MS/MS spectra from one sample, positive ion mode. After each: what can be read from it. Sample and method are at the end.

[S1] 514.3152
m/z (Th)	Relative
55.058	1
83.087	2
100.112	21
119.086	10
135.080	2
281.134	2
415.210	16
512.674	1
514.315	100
Low-mass fragments fit 119.086 C9H11+, 100.112 C6H14N+, 83.087 C6H11+. Ranked ion formulas (unconfirmed): C30H44NO6+, score 0.30. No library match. RT 0.6 min.

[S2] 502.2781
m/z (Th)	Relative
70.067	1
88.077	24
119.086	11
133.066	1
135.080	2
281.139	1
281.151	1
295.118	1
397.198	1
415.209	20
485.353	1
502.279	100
Low-mass fragments fit 119.086 C9H11+, 88.077 C4H10NO+. Ranked ion formulas (unconfirmed): C28H40NO7+, score 0.44. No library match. RT 0.6 min.

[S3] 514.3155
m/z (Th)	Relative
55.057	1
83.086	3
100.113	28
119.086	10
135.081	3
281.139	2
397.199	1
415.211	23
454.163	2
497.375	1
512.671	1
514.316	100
Low-mass fragments fit 119.086 C9H11+, 100.113 C6H14N+, 83.086 C6H11+. Ranked ion formulas (unconfirmed): C30H44NO6+, score 0.21. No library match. RT 0.9 min.

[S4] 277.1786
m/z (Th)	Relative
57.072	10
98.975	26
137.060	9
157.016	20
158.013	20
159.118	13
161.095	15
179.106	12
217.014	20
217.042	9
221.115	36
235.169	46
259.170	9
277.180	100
C17H25O3+; most likely C17H24O3 as [M+H]+. No structure assigned. RT 1.0 min.

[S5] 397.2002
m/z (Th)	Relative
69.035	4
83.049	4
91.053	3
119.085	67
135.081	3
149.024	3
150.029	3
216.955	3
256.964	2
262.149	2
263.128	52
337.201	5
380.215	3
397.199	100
Composition C24H29O5+; not identified further. (p = 0.94). RT 1.0 min.
Chance of each structure for C24H30O6 [M+H-H2O]+: 0.21 Dimethyldibenzylidene sorbitol, Cc1ccc(C2OC3COC(c4ccc(C)c(C)c4)OC3C(C(O)CO)O2)cc1C; 0.04 Cc1ccc(C)c(C2OC3COC(c4cc(C)ccc4C)OC3C(C(O)CO)O2)c1; 0.75 something else
Fragment ions: 83.049 C5H7O+; 91.053 C7H7+; 119.085 C9H11+; 135.081 C9H11O+; 149.024 C8H5O3+; 263.128 C15H19O4+; 397.199 C24H29O5+ (precursor)

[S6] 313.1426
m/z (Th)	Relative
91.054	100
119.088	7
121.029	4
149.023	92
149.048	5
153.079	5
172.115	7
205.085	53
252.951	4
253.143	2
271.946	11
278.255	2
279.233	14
[M+H]+ of C19H20O4; probably Benzyl butyl phthalate, CCCCOC(=O)c1ccccc1C(=O)OCc1ccccc1 or a near isomer. (p = 0.79). RT 1.2 min.
Chance of each structure for C19H20O4 [M+H]+: 0.45 Benzyl butyl phthalate, CCCCOC(=O)c1ccccc1C(=O)OCc1ccccc1; 0.55 something else
Fragment ions: 91.054 C7H7+; 121.029 C7H5O2+; 149.023 C8H5O3+; 205.085 C12H13O3+

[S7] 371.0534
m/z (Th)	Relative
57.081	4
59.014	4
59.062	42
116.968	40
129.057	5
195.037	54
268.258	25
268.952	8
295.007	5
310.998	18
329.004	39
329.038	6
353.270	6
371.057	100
Reads as metal adduct ion. A better scan would help confirm this. (p = 0.72). RT 1.2 min.

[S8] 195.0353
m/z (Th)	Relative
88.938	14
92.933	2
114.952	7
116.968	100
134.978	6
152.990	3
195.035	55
Reads as inorganic or metal-containing ion. (p = 0.80). RT 1.2 min.

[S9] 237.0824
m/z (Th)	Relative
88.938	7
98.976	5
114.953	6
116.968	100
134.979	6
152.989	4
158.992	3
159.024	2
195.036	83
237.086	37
Reads as calcium adduct ion (CaC8H21O3S+). (p = 0.93). RT 1.2 min.

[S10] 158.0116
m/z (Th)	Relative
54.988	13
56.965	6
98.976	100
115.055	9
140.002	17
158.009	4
Reads as inorganic or metal-containing ion. (p = 0.80). RT 1.3 min.

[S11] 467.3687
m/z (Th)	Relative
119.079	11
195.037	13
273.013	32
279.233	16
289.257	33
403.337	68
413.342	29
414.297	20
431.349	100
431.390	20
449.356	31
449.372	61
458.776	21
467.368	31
Best ion formula, uncertain: C28H51O5+. A better scan would help confirm this. RT 1.3 min.

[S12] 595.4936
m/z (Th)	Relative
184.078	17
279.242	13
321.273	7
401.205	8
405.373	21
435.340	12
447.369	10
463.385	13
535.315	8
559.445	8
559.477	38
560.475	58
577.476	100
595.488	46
Best ion formula, uncertain: C36H67O6+. A better scan would help confirm this. RT 2.1 min.

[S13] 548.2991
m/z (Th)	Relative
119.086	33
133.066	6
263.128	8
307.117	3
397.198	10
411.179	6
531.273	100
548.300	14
C33H42NO6+; most likely C33H38O6 as [M+NH4]+. No structure assigned. (p = 0.90). RT 2.3 min.
Fragment ions: 119.086 C9H11+; 133.066 C9H9O+; 263.128 C15H19O4+; 411.179 C24H27O6+; 531.273 C33H39O6+; 548.300 C33H42NO6+ (precursor)

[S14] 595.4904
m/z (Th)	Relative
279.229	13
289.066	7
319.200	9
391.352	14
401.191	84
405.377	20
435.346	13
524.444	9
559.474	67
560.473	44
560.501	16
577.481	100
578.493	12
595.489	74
C36H67O6+; most likely C36H66O6 as [M+H]+. No structure assigned. A better scan would help confirm this. (p = 0.81). RT 2.6 min.
Chance of each structure for C36H66O6 [M+H]+: 0.04 CCCCCCC(O)CC=CCCCCCCC(C(=O)O)C(=CCC(O)CCCCCC)CCCCCCCC(=O)O; 0.03 CCCCCCC(O)CC=CCCCCCCC(C(=O)O)C(=CCCCCCCCCO)CCCCCCCC(=O)O; 0.93 something else
Fragment ions: 435.346 C27H47O4+; 559.474 C36H63O4+; 577.481 C36H65O5+; 595.489 C36H67O6+ (precursor)

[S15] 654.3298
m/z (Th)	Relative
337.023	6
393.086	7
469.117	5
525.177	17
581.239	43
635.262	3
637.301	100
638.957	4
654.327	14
[M+NH4]+ of C33H50O8P2; best candidate, uncertain: CC(C)(C)c1ccc(OP2(=O)OCC3(CO2)COP(=O)(Oc2ccc(C(C)(C)C)cc2C(C)(C)C)OC3)c(C(C)(C)C)c1. (p = 0.63). RT 2.7 min.
Chance of each structure for C33H50O8P2 [M+NH4]+: 0.63 CC(C)(C)c1ccc(OP2(=O)OCC3(CO2)COP(=O)(Oc2ccc(C(C)(C)C)cc2C(C)(C)C)OC3)c(C(C)(C)C)c1; 0.37 something else
Fragment ions: 393.086 C15H23O8P2+; 469.117 C21H27O8P2+; 525.177 C25H35O8P2+; 581.239 C29H43O8P2+; 637.301 C33H51O8P2+; 654.327 C33H54NO8P2+ (precursor)

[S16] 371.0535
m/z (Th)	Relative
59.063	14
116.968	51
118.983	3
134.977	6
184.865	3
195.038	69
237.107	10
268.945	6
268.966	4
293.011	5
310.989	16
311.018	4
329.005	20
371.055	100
Reads as metal adduct ion. (p = 0.78). RT 2.9 min.

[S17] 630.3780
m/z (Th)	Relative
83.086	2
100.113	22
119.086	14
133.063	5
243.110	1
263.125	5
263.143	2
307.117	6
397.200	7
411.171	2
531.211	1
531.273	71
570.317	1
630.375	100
Low-mass fragments fit 119.086 C9H11+, 100.113 C6H14N+. No confident formula. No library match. RT 3.0 min.

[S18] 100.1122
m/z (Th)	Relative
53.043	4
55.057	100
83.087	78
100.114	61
Composition C6H14N+; not identified further. May be an in-source fragment. RT 3.0 min.

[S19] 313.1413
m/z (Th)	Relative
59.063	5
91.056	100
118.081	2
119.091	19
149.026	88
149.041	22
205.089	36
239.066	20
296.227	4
Composition C19H21O4+; not identified further. A better scan would help confirm this. Some main peaks are unassigned, so the spectrum may be mixed. RT 3.0 min.

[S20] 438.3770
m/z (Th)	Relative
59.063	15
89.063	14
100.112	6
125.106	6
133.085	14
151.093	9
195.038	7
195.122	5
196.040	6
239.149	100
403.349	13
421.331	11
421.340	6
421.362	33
C23H52NO6+; most likely C23H48O6 as [M+NH4]+. No structure assigned. Likely class: Organooxygen compounds. (p = 0.89). RT 3.0 min.
Chance of each structure for C23H48O6 [M+NH4]+: 0.07 2-[2-[2-[2-(2-tridecoxyethoxy)ethoxy]ethoxy]ethoxy]ethanol, CCCCCCCCCCCCCOCCOCCOCCOCCOCCO; 0.03 CCCCCCCCCCCC(C)OCCOCCOCCOCCOCCO (in silico); 0.90 something else
Fragment ions: 195.122 C8H19O5+; 239.149 C10H23O6+

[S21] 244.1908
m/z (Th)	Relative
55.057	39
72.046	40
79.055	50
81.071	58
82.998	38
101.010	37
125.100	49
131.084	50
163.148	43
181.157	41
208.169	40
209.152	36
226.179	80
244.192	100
Composition C13H26NO3+; not identified further. RT 3.1 min.

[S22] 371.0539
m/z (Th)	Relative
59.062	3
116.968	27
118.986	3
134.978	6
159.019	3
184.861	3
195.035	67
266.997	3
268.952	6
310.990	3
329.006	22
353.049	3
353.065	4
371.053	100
Reads as metal adduct ion. A better scan would help confirm this. (p = 0.74). RT 3.1 min.

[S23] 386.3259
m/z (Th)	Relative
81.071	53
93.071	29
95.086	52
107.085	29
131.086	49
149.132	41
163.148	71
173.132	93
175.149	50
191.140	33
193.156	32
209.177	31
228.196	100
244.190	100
Best ion formula, uncertain: C22H44NO4+. Another ion of the same compound would help confirm this. (p = 0.61). RT 3.1 min.
Fragment ions: 93.071 C7H9+; 95.086 C7H11+; 107.085 C8H11+; 131.086 C10H11+; 149.132 C11H17+; 163.148 C12H19+; 173.132 C13H17+; 175.149 C13H19+; 228.196 C13H26NO2+; 244.190 C13H26NO3+

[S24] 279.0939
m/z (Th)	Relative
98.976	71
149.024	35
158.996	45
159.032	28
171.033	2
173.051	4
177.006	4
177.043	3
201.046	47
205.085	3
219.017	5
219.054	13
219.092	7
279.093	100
Composition C18H16OP+; not identified further. Some main peaks are unassigned, so the spectrum may be mixed. RT 3.2 min.

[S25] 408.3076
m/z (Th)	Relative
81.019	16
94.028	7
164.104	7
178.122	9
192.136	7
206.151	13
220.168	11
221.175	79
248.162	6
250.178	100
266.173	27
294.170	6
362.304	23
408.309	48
Composition C24H42NO4+; not identified further. A better scan would help confirm this. (p = 0.92). RT 3.3 min.
Fragment ions: 81.019 CH5O4+; 178.122 C11H16NO+; 220.168 C14H22NO+; 221.175 C11H25O4+; 294.170 C16H24NO4+; 362.304 C23H40NO2+; 408.309 C24H42NO4+ (precursor)

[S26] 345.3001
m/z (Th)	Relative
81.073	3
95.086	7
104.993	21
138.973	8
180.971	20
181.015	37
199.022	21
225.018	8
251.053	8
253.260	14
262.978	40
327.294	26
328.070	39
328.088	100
Best ion formula, uncertain: C20H41O4+. Some main peaks are unassigned, so the spectrum may be mixed. RT 3.4 min.

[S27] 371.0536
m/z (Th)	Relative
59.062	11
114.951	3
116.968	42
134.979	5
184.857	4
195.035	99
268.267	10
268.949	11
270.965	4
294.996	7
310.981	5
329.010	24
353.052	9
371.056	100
Reads as metal adduct ion. (p = 0.78). RT 3.6 min.

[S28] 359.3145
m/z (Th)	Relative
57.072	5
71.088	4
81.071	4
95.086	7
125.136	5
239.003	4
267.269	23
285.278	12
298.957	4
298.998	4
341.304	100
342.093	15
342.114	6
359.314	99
A weak lead: MG 18:0, C21H42O4, [M+H]+. A better scan would help confirm this. (p = 0.55). RT 3.9 min.
Fragment ions: 95.086 C7H11+; 267.269 C18H35O+; 285.278 C18H37O2+; 341.304 C21H41O3+; 359.314 C21H43O4+ (precursor)

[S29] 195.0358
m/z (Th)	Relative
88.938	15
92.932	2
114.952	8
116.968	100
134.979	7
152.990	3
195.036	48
Reads as inorganic or metal-containing ion. (p = 0.80). RT 4.1 min.

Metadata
Organism or sample type: Homo sapiens
Clinical group: healthy control
Method: positive mode QTOF
Material: fasted plasma
Study: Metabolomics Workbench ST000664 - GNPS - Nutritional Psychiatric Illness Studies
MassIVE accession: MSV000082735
